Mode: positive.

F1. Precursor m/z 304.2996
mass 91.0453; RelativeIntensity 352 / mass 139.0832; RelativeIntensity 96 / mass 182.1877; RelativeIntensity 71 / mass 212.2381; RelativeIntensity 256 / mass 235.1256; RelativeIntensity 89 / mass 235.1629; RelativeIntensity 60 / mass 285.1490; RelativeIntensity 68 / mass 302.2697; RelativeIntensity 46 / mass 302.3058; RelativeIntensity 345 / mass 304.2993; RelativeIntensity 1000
Tentative composition C21H38N+. Retention 9.9 min.

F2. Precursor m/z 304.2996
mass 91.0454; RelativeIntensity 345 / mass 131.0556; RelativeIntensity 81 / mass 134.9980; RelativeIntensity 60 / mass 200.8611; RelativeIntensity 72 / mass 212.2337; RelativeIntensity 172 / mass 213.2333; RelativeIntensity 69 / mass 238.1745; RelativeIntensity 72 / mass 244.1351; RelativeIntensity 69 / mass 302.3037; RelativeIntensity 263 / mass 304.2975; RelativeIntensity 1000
Tentative composition C21H38N+. Retention 9.9 min.

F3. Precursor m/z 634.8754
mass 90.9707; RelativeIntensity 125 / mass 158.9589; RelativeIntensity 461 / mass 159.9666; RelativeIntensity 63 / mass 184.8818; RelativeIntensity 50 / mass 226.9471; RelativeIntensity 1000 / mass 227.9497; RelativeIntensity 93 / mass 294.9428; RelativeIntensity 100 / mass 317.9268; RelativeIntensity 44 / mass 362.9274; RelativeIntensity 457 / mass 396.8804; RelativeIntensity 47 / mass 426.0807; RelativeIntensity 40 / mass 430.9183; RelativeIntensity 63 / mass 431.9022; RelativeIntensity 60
Likely inorganic or metal-containing ion. Confidence 0.80. Retention 10.0 min.

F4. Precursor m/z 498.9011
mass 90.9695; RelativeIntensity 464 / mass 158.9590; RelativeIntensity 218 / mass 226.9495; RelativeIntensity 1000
Likely inorganic or metal-containing ion. Confidence 0.80. Retention 10.0 min.

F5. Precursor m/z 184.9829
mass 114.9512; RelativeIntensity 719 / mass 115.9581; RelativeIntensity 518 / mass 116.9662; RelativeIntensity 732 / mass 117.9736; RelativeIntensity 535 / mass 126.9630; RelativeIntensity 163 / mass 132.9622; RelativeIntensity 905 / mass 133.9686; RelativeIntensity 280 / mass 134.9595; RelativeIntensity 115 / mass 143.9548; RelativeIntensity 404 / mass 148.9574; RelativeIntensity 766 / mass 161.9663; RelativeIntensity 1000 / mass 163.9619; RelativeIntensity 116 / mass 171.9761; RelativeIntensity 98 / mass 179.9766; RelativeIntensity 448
Likely inorganic or metal-containing ion. Confidence 0.80. Retention 10.0 min.

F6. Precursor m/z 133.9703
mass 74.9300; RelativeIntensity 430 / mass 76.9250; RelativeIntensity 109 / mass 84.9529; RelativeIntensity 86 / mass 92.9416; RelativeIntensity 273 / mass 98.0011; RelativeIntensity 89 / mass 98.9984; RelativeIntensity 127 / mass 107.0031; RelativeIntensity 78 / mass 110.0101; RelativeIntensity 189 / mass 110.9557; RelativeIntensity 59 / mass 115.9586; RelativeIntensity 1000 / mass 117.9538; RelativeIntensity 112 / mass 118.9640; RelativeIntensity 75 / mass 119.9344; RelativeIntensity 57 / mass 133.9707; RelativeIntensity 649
Likely inorganic or metal-containing ion. Confidence 0.80. Retention 10.0 min.

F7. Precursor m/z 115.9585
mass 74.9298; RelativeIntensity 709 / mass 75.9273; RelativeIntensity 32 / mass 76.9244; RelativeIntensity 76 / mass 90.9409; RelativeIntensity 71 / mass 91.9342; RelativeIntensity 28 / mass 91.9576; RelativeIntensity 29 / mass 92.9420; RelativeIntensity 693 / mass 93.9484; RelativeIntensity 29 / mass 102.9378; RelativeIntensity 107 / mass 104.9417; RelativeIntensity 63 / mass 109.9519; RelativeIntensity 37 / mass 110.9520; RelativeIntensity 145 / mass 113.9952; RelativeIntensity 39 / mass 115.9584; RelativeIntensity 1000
Likely inorganic or metal-containing ion. Confidence 0.80. Retention 10.0 min.

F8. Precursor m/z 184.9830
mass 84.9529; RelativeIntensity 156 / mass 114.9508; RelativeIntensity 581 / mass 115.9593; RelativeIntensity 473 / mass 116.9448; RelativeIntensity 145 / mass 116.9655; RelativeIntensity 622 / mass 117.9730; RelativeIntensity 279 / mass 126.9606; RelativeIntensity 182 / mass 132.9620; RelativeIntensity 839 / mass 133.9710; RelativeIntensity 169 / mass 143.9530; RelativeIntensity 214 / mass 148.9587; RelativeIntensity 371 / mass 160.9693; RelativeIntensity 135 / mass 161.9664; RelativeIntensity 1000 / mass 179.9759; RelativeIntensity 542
Likely inorganic or metal-containing ion. Confidence 0.80. Retention 10.1 min.

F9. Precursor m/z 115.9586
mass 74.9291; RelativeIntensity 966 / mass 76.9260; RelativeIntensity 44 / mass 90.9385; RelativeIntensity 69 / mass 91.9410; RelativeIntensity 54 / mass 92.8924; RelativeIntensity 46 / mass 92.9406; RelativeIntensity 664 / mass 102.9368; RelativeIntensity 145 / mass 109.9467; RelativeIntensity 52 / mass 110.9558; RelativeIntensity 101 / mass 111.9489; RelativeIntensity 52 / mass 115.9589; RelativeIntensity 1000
Likely inorganic or metal-containing ion. Confidence 0.80. Retention 10.1 min.

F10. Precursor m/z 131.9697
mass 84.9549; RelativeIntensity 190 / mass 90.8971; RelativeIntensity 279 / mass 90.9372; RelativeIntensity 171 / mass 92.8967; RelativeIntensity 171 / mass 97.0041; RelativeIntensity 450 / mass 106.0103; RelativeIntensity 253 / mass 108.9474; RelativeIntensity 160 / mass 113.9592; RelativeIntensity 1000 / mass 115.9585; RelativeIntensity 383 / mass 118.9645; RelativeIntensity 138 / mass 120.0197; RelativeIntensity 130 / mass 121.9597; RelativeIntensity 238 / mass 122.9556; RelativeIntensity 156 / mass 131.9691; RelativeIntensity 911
Likely inorganic or metal-containing ion. This scan alone may not settle the call. Confidence 0.78. Retention 10.1 min.

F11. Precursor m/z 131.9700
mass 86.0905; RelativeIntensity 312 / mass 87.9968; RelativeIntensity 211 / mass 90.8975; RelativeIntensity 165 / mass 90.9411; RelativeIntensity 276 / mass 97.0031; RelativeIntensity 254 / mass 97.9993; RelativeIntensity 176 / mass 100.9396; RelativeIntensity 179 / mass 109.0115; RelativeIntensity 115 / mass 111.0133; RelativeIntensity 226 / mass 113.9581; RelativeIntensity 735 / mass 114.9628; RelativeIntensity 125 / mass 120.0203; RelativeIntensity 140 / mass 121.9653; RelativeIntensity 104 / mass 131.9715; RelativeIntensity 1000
Likely inorganic or metal-containing ion. This scan alone may not settle the call. Confidence 0.78. Retention 10.1 min.

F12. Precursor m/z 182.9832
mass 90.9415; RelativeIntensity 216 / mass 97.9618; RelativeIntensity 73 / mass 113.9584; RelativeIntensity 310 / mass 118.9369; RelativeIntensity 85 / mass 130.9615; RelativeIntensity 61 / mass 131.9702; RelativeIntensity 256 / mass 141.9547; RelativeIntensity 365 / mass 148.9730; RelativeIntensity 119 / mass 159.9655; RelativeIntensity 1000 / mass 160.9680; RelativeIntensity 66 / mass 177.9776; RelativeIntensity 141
Likely inorganic or metal-containing ion. Confidence 0.80. Retention 10.1 min.

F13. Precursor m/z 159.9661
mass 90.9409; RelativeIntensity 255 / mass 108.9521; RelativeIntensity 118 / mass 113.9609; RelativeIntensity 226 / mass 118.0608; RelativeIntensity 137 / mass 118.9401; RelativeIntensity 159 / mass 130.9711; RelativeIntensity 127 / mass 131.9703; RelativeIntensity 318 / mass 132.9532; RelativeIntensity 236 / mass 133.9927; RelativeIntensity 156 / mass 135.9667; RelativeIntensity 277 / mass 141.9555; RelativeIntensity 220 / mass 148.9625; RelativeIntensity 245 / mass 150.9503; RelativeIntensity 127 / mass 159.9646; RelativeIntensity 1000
Likely inorganic or metal-containing ion. This scan alone may not settle the call. Confidence 0.73. Retention 10.1 min.

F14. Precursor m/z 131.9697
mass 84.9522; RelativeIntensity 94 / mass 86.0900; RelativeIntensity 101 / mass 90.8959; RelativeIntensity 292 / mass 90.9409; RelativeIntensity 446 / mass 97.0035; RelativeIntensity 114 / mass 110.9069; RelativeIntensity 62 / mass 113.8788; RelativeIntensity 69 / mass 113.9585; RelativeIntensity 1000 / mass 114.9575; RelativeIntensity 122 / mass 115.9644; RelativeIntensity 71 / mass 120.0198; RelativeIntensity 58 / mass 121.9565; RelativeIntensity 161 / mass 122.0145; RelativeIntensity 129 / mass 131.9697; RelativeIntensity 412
Likely inorganic or metal-containing ion. Confidence 0.80. Retention 10.1 min.

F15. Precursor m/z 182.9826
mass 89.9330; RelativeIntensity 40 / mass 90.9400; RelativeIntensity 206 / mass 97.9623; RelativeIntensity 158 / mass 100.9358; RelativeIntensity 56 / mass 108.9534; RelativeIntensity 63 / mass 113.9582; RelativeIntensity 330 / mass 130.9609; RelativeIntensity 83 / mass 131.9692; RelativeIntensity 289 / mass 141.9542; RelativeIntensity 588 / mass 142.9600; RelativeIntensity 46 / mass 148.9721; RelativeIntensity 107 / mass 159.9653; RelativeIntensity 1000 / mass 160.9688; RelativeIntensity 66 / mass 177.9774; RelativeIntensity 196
Likely inorganic or metal-containing ion. Confidence 0.80. Retention 10.1 min.

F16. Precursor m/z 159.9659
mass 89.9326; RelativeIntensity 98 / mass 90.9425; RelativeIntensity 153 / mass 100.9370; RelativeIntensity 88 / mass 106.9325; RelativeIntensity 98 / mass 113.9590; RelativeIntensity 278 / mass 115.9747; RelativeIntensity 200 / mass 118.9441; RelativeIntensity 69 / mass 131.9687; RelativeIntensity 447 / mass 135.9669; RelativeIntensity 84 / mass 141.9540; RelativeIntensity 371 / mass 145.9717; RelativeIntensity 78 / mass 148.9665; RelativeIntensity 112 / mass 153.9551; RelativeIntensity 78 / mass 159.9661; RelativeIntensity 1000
Likely inorganic or metal-containing ion. This scan alone may not settle the call. Confidence 0.76. Retention 10.1 min.

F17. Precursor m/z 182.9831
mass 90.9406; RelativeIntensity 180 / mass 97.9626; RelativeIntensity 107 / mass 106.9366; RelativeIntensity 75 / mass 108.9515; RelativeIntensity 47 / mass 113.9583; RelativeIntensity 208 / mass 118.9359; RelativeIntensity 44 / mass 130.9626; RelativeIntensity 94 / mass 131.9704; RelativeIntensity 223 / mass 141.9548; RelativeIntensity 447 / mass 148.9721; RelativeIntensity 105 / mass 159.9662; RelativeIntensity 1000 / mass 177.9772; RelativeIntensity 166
Likely inorganic or metal-containing ion. Confidence 0.80. Retention 10.1 min.

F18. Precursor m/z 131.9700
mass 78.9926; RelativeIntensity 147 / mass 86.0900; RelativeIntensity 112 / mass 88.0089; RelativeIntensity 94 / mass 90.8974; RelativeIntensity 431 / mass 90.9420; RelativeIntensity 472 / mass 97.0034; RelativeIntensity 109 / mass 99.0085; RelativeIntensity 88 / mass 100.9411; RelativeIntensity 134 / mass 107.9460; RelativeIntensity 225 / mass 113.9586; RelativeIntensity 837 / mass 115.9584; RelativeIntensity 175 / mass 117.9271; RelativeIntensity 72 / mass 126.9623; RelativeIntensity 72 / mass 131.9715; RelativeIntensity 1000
Likely inorganic or metal-containing ion. Confidence 0.80. Retention 10.1 min.

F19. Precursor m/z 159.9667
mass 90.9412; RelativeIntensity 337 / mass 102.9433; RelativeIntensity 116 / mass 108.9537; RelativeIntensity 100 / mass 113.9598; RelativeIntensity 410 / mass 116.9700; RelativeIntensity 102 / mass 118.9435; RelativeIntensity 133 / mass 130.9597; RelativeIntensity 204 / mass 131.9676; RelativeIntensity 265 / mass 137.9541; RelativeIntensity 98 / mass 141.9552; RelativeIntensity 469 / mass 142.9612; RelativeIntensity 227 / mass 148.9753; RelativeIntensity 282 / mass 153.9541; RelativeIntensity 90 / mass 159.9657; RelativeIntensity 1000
Precursor loses H2O to 141.9552. Formula: undetermined. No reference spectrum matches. Retention 10.1 min.

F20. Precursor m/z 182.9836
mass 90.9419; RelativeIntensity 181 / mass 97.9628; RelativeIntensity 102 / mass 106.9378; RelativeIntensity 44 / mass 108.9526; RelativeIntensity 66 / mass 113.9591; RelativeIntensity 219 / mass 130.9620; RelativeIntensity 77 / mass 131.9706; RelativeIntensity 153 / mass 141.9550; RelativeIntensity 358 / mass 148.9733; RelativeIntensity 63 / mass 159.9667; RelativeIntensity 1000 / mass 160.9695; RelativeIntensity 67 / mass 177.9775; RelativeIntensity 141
Likely inorganic or metal-containing ion. Confidence 0.80. Retention 10.1 min.

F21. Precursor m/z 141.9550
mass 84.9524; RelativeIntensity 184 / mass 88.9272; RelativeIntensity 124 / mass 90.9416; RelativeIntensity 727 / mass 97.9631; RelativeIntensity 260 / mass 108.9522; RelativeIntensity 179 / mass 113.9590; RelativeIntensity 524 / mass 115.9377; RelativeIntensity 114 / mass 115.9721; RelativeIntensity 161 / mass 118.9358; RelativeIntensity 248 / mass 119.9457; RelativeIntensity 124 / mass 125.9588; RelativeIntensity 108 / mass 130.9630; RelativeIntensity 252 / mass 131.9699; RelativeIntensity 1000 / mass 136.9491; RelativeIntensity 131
Likely inorganic or metal-containing ion. Confidence 0.80. Retention 10.1 min.

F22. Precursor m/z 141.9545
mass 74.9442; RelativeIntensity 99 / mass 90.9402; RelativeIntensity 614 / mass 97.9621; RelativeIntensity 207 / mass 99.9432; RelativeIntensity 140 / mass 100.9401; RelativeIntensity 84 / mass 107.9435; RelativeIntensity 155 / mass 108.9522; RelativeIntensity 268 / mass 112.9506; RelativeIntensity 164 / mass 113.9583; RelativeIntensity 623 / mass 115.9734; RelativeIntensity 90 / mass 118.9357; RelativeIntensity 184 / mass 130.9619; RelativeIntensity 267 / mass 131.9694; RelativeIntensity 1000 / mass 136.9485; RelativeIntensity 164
Likely inorganic or metal-containing ion. Confidence 0.80. Retention 10.2 min.

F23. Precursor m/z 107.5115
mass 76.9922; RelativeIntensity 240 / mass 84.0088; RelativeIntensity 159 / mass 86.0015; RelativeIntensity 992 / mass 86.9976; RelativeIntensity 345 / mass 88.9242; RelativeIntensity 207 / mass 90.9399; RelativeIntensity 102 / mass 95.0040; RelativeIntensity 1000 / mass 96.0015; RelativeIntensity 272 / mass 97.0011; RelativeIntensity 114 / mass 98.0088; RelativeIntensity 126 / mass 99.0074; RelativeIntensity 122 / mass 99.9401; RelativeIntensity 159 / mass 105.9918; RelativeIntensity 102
Formula: undetermined. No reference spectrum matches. Retention 10.2 min.

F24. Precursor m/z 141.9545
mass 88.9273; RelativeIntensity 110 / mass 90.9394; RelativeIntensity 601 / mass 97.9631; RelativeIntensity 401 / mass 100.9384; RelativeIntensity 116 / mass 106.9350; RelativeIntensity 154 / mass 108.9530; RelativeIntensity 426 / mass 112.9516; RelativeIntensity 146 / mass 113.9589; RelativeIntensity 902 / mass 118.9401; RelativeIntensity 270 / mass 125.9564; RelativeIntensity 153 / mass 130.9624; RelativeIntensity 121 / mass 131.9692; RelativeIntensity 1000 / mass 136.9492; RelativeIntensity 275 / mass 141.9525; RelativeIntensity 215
Likely inorganic or metal-containing ion. Confidence 0.80. Retention 10.2 min.

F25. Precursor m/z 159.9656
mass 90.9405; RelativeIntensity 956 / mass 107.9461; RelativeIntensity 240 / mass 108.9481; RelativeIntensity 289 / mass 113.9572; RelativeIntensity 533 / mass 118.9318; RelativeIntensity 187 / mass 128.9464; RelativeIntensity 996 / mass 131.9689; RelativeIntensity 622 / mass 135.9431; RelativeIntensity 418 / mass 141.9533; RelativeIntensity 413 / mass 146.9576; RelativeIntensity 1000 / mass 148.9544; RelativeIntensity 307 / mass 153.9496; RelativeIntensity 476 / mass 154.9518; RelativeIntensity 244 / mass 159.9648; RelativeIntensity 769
Likely inorganic or metal-containing ion. This scan alone may not settle the call. Confidence 0.78. Retention 10.3 min.

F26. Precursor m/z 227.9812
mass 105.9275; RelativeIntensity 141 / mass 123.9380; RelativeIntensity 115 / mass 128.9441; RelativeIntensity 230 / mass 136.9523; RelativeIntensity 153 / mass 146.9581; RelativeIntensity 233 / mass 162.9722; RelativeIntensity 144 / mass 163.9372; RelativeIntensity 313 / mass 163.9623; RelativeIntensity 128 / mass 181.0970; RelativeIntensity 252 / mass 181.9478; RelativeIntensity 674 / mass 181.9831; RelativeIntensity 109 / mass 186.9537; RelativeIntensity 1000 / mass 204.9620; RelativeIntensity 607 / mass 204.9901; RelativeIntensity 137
Likely inorganic or metal-containing ion. This scan alone may not settle the call. Confidence 0.74. Retention 10.3 min.

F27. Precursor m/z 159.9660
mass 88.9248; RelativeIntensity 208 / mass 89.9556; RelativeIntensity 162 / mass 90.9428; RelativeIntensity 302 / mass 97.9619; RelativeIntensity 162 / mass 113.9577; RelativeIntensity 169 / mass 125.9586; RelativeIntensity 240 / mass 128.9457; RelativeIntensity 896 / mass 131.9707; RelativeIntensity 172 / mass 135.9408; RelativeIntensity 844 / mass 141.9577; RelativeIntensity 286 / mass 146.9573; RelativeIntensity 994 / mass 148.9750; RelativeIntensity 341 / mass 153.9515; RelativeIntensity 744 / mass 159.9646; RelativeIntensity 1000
Likely inorganic or metal-containing ion. This scan alone may not settle the call. Confidence 0.78. Retention 10.3 min.

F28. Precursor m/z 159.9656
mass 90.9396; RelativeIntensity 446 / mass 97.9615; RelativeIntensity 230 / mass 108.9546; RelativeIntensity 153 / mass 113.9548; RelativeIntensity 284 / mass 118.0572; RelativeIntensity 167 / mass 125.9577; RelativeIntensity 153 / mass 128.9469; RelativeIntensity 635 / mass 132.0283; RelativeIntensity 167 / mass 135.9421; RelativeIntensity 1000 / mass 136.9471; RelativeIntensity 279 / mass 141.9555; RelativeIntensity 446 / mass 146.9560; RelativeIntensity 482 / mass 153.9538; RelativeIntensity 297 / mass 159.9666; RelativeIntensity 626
Likely inorganic or metal-containing ion. This scan alone may not settle the call. Confidence 0.78. Retention 10.4 min.

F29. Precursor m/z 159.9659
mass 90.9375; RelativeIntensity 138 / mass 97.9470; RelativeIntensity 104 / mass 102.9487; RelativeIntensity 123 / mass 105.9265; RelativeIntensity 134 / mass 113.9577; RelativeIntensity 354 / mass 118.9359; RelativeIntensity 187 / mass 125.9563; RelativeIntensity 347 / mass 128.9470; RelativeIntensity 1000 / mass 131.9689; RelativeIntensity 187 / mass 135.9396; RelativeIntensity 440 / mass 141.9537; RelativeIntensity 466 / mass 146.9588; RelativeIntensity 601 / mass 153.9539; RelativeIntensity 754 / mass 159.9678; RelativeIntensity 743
Likely inorganic or metal-containing ion. This scan alone may not settle the call. Confidence 0.78. Retention 10.4 min.

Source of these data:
Organism listed for the study: Homo sapiens
Mass spectrometer: maXis
Study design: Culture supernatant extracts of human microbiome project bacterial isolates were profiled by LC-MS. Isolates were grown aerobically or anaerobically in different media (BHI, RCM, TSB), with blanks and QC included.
Sample metadata: extract: SPE, 100% methanol elution; medium: tryptic soy broth; strain: Proteus mirabilis WGLW6; setting: aerobic; material: culture supernatant; method: C18 reverse phase, positive ESI, maXis Impact HD
Study: HMP cultures full set
